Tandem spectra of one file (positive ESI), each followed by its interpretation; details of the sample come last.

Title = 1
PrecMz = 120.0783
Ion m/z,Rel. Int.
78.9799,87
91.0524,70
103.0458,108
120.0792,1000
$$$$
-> Ion formula probably C6H11NNa+. Retention 0.7 min.

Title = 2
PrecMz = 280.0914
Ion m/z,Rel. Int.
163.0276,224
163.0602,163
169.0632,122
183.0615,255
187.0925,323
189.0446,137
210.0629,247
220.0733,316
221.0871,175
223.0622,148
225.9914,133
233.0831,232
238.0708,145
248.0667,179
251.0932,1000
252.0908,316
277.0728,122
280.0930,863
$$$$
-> Formula: undetermined. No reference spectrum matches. Retention 1.0 min.

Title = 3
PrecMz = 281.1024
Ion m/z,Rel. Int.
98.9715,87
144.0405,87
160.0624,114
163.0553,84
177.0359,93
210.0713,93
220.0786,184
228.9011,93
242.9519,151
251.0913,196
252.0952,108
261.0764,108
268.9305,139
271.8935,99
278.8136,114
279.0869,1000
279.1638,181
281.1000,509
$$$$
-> Precursor loses CH2O to 251.0913. Candidate ion formulas, none certain: C14H17O6+, score 0.41. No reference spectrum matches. Retention 1.0 min.

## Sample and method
Organism: Homo sapiens
Mass spectrometer: maXis impact HD
Material: stool (fecal swab)
Method: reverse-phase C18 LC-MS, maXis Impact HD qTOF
Extract: 90% ethanol-water
Project: American Gut Phase 1 - Metabolomics
Repository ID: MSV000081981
